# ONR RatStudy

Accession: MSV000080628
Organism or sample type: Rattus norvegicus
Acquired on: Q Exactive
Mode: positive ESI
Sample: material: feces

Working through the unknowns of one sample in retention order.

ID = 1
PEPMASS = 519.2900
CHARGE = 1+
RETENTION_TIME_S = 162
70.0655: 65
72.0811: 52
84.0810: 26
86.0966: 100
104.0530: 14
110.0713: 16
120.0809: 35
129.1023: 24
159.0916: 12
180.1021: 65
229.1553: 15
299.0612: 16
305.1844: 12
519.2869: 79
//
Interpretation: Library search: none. No formula scored well. Low-mass fragments fit 159.0916 C10H11N2+, 120.0809 C8H10N+, 86.0966 C5H12N+, 84.0810 C5H10N+, 72.0811 C4H10N+, 70.0655 C4H8N+.

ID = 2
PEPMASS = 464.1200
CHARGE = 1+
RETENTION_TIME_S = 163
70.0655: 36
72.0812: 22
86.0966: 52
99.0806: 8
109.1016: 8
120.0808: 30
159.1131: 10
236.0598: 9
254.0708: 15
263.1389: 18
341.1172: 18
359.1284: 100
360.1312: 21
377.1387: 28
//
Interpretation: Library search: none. No formula scored well. Low-mass fragments fit 120.0808 C8H10N+, 109.1016 C8H13+, 86.0966 C5H12N+, 72.0812 C4H10N+, 70.0655 C4H8N+.

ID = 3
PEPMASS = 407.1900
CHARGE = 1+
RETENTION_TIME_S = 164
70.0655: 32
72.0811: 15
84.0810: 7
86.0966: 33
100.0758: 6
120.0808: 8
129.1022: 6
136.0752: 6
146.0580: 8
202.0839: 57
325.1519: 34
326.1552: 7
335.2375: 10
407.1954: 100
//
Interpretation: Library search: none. No formula scored well. Low-mass fragments fit 120.0808 C8H10N+, 86.0966 C5H12N+, 84.0810 C5H10N+, 72.0811 C4H10N+, 70.0655 C4H8N+.

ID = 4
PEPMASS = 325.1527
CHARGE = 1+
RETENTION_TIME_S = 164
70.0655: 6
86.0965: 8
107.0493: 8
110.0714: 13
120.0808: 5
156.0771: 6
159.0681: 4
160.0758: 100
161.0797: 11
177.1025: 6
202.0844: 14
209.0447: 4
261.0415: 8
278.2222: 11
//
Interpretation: Ion formula probably C17H22N2NaO3+. This ion alone may not settle the call. Estimated probability 0.55.
Peak assignments: 202.0844 = C10H13NNaO2+; 177.1025 = C10H13N2O+; 160.0758 = C10H10NO+; 120.0808 = C8H10N+; 107.0493 = C7H7O+; 86.0965 = C5H12N+; 70.0655 = C4H8N+

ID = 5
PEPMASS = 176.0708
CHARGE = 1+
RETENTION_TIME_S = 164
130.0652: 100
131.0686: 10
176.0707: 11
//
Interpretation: [M+H]+ of C10H9NO2; best candidate, uncertain: Indole-3-acetic acid, O=C(O)Cc1c[nH]c2ccccc12. Class: Indoles and derivatives. Estimated probability 0.51.
Peak assignments: 176.0707 = precursor; 130.0652 = C9H8N+ (CH2O2 lost)
Chance of each structure for C10H9NO2 [M+H]+: Indole-3-acetic acid, O=C(O)Cc1c[nH]c2ccccc12: 51%; something else: 49%

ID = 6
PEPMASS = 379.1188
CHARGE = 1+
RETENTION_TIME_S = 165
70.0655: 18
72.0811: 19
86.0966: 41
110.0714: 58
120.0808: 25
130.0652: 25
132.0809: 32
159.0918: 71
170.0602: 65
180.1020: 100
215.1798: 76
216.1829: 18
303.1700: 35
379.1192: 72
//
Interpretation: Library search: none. No formula scored well. Low-mass fragments fit 159.0918 C10H11N2+, 132.0809 C9H10N+, 130.0652 C9H8N+, 120.0808 C8H10N+, 86.0966 C5H12N+, 72.0811 C4H10N+, 70.0655 C4H8N+.

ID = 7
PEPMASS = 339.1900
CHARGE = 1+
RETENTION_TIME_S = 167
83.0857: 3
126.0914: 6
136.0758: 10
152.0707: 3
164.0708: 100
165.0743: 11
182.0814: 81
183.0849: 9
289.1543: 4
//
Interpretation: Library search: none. Ranked ion formulas (unconfirmed): C17H27N2O5+ 0.15.

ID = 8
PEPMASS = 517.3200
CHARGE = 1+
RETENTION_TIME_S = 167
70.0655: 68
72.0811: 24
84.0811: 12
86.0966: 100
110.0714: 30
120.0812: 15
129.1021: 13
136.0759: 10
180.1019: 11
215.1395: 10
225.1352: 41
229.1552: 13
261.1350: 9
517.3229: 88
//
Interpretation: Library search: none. No formula scored well. Low-mass fragments fit 120.0812 C8H10N+, 86.0966 C5H12N+, 84.0811 C5H10N+, 72.0811 C4H10N+, 70.0655 C4H8N+.

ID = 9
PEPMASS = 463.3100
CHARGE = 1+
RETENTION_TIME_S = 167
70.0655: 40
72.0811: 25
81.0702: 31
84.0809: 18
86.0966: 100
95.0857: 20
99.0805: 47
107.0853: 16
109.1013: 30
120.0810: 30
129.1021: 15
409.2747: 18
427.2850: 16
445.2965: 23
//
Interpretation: Ion formula probably C21H43N4O7+. This ion alone may not settle the call. Estimated probability 0.53.
Peak assignments: 129.1021 = C6H13N2O+; 120.0810 = C8H10N+; 109.1013 = C8H13+; 107.0853 = C8H11+; 99.0805 = C6H11O+; 95.0857 = C7H11+; 86.0966 = C5H12N+; 84.0809 = C5H10N+; 81.0702 = C6H9+; 72.0811 = C4H10N+; 70.0655 = C4H8N+

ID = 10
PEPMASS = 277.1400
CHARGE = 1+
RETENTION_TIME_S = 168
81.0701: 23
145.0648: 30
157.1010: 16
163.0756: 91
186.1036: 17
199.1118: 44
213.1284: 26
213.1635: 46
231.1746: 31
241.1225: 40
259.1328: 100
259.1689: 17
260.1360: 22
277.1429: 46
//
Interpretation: Ion formula probably C14H22NaO4+. This spectrum alone may not be enough to confirm it.

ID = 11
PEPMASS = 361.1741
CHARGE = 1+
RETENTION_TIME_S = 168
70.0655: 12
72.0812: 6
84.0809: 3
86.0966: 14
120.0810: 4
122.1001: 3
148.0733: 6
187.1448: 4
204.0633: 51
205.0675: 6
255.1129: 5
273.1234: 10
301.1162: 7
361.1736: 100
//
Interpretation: Ion formula probably C17H26N2NaO5+. This ion alone may not settle the call. Estimated probability 0.82.
Peak assignments: 361.1736 = precursor; 301.1162 = C14H18N2NaO4+ (C3H8O lost); 273.1234 = C15H17N2O3+ (C2H9NaO2 lost); 255.1129 = C15H15N2O2+; 204.0633 = C9H11NNaO3+; 148.0733 = C7H11NNaO+; 120.0810 = C8H10N+; 86.0966 = C5H12N+; 84.0809 = C5H10N+; 72.0812 = C4H10N+; 70.0655 = C4H8N+

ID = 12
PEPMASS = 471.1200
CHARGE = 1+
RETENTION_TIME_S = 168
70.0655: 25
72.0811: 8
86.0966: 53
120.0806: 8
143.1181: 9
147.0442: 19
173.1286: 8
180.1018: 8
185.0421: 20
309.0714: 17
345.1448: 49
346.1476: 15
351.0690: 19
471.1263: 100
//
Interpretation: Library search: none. No formula scored well. Low-mass fragments fit 120.0806 C8H10N+, 86.0966 C5H12N+, 72.0811 C4H10N+, 70.0655 C4H8N+.

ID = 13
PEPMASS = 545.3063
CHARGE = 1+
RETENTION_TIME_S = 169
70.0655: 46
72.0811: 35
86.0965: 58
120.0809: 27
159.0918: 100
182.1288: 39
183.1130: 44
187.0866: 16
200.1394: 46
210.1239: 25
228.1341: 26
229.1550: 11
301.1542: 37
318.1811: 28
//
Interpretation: Ion C27H41N6O6+, likely [M+H]+ of C27H40N6O6; structure open. Estimated probability 0.85.
Peak assignments: 318.1811 = C17H24N3O3+; 301.1542 = C17H21N2O3+; 229.1550 = C11H21N2O3+; 228.1341 = C10H18N3O3+; 210.1239 = C10H16N3O2+; 200.1394 = C9H18N3O2+; 187.0866 = C11H11N2O+; 183.1130 = C9H15N2O2+; 182.1288 = C9H16N3O+; 159.0918 = C10H11N2+; 120.0809 = C8H10N+; 86.0965 = C5H12N+; 72.0811 = C4H10N+; 70.0655 = C4H8N+
Chance of each structure for C27H40N6O6 [M+H]+: CC(C)CC(NC(=O)C(Cc1c[nH]c2ccccc12)NC(=O)C(NC(=O)C(N)CCC(N)=O)C(C)C)C(=O)O (in silico): 11%; CCC(C)C(NC(=O)C(Cc1c[nH]c2ccccc12)NC(=O)C(NC(=O)C(N)CCC(N)=O)C(C)C)C(=O)O (in silico): 4%; something else: 85%

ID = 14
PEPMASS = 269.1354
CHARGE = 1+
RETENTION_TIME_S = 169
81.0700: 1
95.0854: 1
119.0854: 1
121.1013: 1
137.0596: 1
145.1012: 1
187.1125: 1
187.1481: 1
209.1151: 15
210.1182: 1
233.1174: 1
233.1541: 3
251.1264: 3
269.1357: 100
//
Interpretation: Ion formula probably C12H22NaO5+. Estimated probability 0.74.
Peak assignments: 269.1357 = precursor; 251.1264 = C12H20NaO4+ (H2O lost); 209.1151 = C10H18NaO3+ (C2H4O2 lost); 145.1012 = C11H13+; 137.0596 = C8H9O2+; 121.1013 = C9H13+; 119.0854 = C9H11+; 95.0854 = C7H11+; 81.0700 = C6H9+

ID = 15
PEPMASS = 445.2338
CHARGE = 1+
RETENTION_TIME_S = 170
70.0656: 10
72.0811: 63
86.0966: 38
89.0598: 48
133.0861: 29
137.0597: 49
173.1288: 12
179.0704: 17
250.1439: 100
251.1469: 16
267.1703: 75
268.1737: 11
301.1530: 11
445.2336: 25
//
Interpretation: [M+H]+ of C24H32N2O6; best candidate, uncertain: JBIR-94, COc1cc(CCC(=O)NCCCCNC(=O)CCc2ccc(O)c(OC)c2)ccc1O. Estimated probability 0.58.
Peak assignments: 445.2336 = precursor; 267.1703 = C14H23N2O3+; 250.1439 = C14H20NO3+; 179.0704 = C10H11O3+; 173.1288 = C8H17N2O2+; 137.0597 = C8H9O2+; 86.0966 = C5H12N+; 72.0811 = C4H10N+; 70.0656 = C4H8N+
Chance of each structure for C24H32N2O6 [M+H]+: JBIR-94, COc1cc(CCC(=O)NCCCCNC(=O)CCc2ccc(O)c(OC)c2)ccc1O: 58%; COc1ccc(CCC(=O)NCCCCNC(=O)CCc2ccc(OC)c(O)c2)cc1O (in silico): 3%; something else: 39%

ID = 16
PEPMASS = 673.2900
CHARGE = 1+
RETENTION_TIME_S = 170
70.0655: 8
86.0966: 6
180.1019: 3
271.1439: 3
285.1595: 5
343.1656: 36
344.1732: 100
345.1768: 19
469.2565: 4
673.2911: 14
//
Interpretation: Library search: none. No formula scored well. Low-mass fragments fit 86.0966 C5H12N+, 70.0655 C4H8N+.

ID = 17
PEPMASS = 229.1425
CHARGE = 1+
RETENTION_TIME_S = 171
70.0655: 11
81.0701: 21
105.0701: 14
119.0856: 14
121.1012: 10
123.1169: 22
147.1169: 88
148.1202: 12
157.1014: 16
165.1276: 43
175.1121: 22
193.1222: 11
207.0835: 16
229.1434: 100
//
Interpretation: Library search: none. No formula scored well. Losses from the precursor: 2 H2O to 193.1222, 3 H2O to 175.1121, CH2O2 + H2O to 165.1276. Low-mass fragments fit 123.1169 C9H15+, 121.1012 C9H13+, 81.0701 C6H9+, 70.0655 C4H8N+.

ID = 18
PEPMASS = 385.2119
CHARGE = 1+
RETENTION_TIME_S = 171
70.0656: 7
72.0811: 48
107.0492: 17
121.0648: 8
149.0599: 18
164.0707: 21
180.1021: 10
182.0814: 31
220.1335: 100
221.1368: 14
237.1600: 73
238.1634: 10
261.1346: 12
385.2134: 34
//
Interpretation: Ion formula probably C22H29N2O4+. Estimated probability 0.65.
Peak assignments: 385.2134 = precursor; 261.1346 = C15H19NO3+•; 237.1600 = C13H21N2O2+; 220.1335 = C13H18NO2+; 182.0814 = C9H12NO3+; 180.1021 = C10H14NO2+; 164.0707 = C9H10NO2+; 149.0599 = C9H9O2+; 121.0648 = C8H9O+; 107.0492 = C7H7O+; 72.0811 = C4H10N+; 70.0656 = C4H8N+

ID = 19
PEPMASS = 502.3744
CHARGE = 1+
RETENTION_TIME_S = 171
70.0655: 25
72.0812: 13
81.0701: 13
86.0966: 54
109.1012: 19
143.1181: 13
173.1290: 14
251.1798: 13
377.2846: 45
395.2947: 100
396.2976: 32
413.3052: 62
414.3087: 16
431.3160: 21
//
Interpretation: The ion is C27H52NO7+.

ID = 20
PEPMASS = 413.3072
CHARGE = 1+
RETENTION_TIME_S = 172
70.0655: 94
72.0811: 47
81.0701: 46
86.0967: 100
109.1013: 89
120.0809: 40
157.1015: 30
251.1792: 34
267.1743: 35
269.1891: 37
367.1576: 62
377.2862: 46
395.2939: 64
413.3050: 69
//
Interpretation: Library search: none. No formula scored well. Losses from the precursor: 2 H2O to 377.2862. Low-mass fragments fit 157.1015 C12H13+, 120.0809 C8H10N+, 109.1013 C8H13+, 86.0967 C5H12N+, 81.0701 C6H9+, 72.0811 C4H10N+, 70.0655 C4H8N+.

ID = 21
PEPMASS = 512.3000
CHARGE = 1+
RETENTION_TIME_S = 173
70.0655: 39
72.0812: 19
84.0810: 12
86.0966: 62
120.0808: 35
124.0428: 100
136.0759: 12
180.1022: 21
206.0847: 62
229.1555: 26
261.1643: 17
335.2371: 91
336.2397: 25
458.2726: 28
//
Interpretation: Ion formula probably C27H46NO6S+. Estimated probability 0.71.
Peak assignments: 458.2726 = C27H40NO3S+ (3 H2O lost); 335.2371 = C24H31O+; 261.1643 = C20H21+; 206.0847 = C8H16NO3S+; 180.1022 = C10H14NO2+; 136.0759 = C8H10NO+; 124.0428 = C3H10NO2S+; 120.0808 = C8H10N+; 86.0966 = C5H12N+; 84.0810 = C5H10N+; 72.0812 = C4H10N+; 70.0655 = C4H8N+
Chance of each structure for C27H45NO6S [M+H]+: CC(CCC(=O)NCCS(C)(=O)=O)C1CCC2C3C(=O)CC4CC(O)CCC4(C)C3CC(O)C12C (in silico): 21%; something else: 79%

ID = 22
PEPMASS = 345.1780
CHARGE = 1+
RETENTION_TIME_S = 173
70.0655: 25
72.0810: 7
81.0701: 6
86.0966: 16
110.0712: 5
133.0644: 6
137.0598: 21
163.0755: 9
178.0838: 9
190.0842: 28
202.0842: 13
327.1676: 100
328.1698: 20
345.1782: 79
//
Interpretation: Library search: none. Ranked ion formulas (unconfirmed): C14H25N4O6+ 0.17; C17H26N2NaO4+ 0.08. Losses from the precursor: H2O to 327.1676. Low-mass fragments fit 86.0966 C5H12N+, 81.0701 C6H9+, 72.0810 C4H10N+, 70.0655 C4H8N+.

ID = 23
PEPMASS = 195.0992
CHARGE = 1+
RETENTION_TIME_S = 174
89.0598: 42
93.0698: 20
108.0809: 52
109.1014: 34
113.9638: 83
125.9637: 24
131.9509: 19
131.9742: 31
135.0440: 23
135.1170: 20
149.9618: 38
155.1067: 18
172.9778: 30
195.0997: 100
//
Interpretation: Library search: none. No formula scored well. Low-mass fragments fit 109.1014 C8H13+, 89.0598 C4H9O2+.

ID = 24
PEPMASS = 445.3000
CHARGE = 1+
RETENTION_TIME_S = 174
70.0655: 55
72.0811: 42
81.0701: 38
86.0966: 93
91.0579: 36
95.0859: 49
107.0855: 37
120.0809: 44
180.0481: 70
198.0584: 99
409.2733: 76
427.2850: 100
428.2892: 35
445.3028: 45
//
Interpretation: Ion C21H41N4O6+, likely [M+H]+ of C21H40N4O6; structure open. This scan alone may not settle the call. Estimated probability 0.76.
Peak assignments: 445.3028 = precursor; 120.0809 = C8H10N+; 107.0855 = C8H11+; 95.0859 = C7H11+; 86.0966 = C5H12N+; 81.0701 = C6H9+; 72.0811 = C4H10N+; 70.0655 = C4H8N+

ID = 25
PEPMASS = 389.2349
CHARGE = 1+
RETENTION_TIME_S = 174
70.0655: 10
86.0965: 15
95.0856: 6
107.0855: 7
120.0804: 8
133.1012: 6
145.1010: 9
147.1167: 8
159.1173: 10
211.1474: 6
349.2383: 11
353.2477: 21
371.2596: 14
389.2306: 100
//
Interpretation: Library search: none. No formula scored well. Low-mass fragments fit 159.1173 C12H15+, 147.1167 C11H15+, 145.1010 C11H13+, 133.1012 C10H13+, 120.0804 C8H10N+, 107.0855 C8H11+, 95.0856 C7H11+, 86.0965 C5H12N+, 70.0655 C4H8N+.

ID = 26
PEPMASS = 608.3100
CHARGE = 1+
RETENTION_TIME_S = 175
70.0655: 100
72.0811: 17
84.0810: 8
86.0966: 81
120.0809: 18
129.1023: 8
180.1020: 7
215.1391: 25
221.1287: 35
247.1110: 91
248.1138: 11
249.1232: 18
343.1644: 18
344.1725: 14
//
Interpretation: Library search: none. No formula scored well. Low-mass fragments fit 120.0809 C8H10N+, 86.0966 C5H12N+, 84.0810 C5H10N+, 72.0811 C4H10N+, 70.0655 C4H8N+.

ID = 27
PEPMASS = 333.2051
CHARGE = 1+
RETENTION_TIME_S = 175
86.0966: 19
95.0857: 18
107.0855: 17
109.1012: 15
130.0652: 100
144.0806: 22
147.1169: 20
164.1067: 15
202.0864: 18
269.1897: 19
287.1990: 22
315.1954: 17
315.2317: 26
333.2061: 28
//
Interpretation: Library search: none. No formula scored well. Losses from the precursor: H2O to 315.1954, CH2O2 to 287.1990, CH2O2 + H2O to 269.1897. Low-mass fragments fit 147.1169 C11H15+, 144.0806 C10H10N+, 130.0652 C9H8N+, 109.1012 C8H13+, 107.0855 C8H11+, 95.0857 C7H11+, 86.0966 C5H12N+.

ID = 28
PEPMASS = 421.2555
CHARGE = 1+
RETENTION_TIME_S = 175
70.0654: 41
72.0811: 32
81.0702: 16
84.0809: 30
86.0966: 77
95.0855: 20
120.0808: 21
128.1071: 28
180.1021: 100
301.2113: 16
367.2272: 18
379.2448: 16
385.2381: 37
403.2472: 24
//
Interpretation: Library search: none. Ranked ion formulas (unconfirmed): C19H37N2O8+ 0.29. Losses from the precursor: H2O to 403.2472, C2H2O to 379.2448. Low-mass fragments fit 120.0808 C8H10N+, 95.0855 C7H11+, 86.0966 C5H12N+, 84.0809 C5H10N+, 81.0702 C6H9+, 72.0811 C4H10N+, 70.0654 C4H8N+.

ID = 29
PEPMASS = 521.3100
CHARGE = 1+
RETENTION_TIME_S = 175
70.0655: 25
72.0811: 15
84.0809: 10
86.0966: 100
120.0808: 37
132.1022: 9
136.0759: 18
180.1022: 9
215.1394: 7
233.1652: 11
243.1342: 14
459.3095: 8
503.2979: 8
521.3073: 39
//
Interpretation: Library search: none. Ranked ion formulas (unconfirmed): C24H45N2O10+ 0.10. Low-mass fragments fit 120.0808 C8H10N+, 86.0966 C5H12N+, 84.0809 C5H10N+, 72.0811 C4H10N+, 70.0655 C4H8N+.
